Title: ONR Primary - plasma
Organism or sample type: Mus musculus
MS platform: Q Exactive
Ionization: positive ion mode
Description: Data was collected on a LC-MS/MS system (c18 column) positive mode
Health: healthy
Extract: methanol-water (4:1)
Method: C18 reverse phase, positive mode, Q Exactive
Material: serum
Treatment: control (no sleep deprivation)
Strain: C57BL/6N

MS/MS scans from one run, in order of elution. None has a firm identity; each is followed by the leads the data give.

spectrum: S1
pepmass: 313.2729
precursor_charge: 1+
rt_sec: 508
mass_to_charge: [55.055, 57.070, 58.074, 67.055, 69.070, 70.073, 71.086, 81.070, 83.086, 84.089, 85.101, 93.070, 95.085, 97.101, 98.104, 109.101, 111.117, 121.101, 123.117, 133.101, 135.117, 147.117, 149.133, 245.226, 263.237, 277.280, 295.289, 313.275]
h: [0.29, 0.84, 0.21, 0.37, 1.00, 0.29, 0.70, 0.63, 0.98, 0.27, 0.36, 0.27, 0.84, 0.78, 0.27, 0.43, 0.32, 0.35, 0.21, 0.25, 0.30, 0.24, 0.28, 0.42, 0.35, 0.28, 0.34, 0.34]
annotation: ["C4H7+", "C4H9+", null, "C5H7+", "C5H9+", null, "C5H11+", "C6H9+", "C6H11+", null, "C6H13+", "C7H9+", "C7H11+", "C7H13+", null, "C8H13+", "C8H15+", "C9H13+", "C9H15+", "C10H13+", "C10H15+", "C11H15+", "C11H17+", "C18H29+ (loss of CH8O3)", "C18H31O+ (loss of CH6O2)", null, null, "C19H37O3+ (precursor)"]
Assignment: Likely formula C19H36O3 ([M+H]+, ion C19H37O3+). (p = 0.75)

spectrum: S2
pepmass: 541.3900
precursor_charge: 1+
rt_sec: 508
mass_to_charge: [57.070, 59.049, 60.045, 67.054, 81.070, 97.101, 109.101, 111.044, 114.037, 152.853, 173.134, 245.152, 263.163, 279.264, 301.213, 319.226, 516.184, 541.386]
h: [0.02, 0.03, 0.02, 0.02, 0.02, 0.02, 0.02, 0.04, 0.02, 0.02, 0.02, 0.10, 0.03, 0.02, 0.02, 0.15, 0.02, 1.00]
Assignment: Fragments with one fitting formula: 111.044 C6H7O2+, 109.101 C8H13+, 97.101 C7H13+, 81.070 C6H9+, 67.054 C5H7+, 60.045 C2H6NO+, 59.049 C3H7O+, 57.070 C4H9+.

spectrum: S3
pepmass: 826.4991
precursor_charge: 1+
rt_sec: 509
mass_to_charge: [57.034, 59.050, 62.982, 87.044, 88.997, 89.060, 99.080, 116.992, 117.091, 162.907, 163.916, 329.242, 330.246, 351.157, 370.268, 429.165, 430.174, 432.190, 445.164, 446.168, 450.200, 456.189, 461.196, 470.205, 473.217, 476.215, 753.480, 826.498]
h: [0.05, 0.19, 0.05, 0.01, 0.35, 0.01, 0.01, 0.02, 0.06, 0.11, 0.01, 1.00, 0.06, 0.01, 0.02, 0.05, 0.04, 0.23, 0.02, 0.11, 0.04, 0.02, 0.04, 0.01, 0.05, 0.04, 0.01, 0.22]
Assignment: Fragments with one fitting formula: 117.091 C6H13O2+, 59.050 C3H7O+.

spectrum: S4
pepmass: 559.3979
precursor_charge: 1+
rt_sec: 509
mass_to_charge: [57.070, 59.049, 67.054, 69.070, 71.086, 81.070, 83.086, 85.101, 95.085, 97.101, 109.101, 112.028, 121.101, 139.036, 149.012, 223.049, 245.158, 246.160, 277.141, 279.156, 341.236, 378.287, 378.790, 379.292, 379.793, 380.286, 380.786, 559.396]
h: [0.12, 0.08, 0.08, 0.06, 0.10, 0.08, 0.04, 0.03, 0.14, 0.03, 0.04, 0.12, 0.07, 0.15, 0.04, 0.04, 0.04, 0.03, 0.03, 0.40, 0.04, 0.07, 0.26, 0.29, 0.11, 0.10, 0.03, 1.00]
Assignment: Fragments with one fitting formula: 121.101 C9H13+, 109.101 C8H13+, 97.101 C7H13+, 95.085 C7H11+, 85.101 C6H13+, 83.086 C6H11+, 81.070 C6H9+, 71.086 C5H11+, 69.070 C5H9+, 67.054 C5H7+, 59.049 C3H7O+, 57.070 C4H9+.

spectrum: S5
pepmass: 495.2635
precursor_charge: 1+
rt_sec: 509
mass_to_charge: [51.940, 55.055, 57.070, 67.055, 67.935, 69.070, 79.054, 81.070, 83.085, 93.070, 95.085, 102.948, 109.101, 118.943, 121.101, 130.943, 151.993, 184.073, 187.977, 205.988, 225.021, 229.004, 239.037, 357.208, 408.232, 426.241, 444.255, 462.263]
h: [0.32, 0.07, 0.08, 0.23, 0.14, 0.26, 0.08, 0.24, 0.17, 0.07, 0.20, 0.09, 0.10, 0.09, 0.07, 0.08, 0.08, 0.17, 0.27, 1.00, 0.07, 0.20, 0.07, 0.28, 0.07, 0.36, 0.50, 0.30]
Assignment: Fragments with one fitting formula: 121.101 C9H13+, 109.101 C8H13+, 95.085 C7H11+, 93.070 C7H9+, 83.085 C6H11+, 81.070 C6H9+, 79.054 C6H7+, 69.070 C5H9+, 67.055 C5H7+, 57.070 C4H9+, 55.055 C4H7+.

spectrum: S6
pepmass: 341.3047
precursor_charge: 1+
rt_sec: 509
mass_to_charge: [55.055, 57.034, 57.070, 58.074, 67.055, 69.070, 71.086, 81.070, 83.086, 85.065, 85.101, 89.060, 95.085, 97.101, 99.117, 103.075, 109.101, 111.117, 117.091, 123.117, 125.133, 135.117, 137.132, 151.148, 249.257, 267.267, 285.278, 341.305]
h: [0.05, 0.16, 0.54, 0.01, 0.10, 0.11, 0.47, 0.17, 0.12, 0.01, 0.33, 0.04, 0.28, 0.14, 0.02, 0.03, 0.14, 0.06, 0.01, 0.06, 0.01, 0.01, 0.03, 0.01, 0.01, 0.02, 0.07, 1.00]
annotation: ["C4H7+", "C3H5O+", "C4H9+", null, "C5H7+", "C5H9+", "C5H11+", "C6H9+", "C6H11+", null, "C6H13+", null, "C7H11+", "C7H13+", null, "C5H11O2+", "C8H13+", "C8H15+", null, "C9H15+", null, null, "C10H17+", null, null, "C18H35O+ (loss of C3H6O2)", "C18H37O2+ (loss of C3H4O)", "C21H41O3+ (precursor)"]
Assignment: A weak lead: MG 18:0, C21H42O4, [M+H-H2O]+. (p = 0.58)

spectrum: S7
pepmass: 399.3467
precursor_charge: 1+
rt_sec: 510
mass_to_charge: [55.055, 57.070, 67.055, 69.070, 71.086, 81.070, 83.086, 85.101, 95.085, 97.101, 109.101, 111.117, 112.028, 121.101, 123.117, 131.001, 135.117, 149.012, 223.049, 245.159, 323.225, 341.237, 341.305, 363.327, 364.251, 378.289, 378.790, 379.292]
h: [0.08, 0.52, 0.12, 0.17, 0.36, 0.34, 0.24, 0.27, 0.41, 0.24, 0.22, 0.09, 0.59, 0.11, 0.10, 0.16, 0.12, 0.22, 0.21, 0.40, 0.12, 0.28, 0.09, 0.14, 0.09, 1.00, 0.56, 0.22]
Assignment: Composition C24H47O4+; not identified further. A better scan would help confirm this. Some main peaks are unassigned, so the spectrum may be mixed.

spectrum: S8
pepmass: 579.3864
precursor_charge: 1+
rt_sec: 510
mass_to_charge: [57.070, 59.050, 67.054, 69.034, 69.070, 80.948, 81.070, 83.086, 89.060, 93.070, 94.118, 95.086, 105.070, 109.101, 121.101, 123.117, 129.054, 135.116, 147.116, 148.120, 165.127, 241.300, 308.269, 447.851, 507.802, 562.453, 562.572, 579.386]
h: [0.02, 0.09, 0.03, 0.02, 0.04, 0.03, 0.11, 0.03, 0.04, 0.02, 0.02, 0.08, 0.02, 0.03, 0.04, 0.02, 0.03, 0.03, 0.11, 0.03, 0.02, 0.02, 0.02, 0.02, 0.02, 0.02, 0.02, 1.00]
annotation: ["C4H9+", "C3H7O+", "C5H7+", "C4H5O+", "C5H9+", null, "C6H9+", "C6H11+", null, "C7H9+", null, "C7H11+", "C8H9+", "C8H13+", "C9H13+", "C9H15+", "C6H9O3+", "C10H15+", "C11H15+", null, "C11H17O+", null, null, null, null, null, null, "C31H56NaO8+ (precursor)"]
Assignment: Tentative composition C31H56NaO8+.
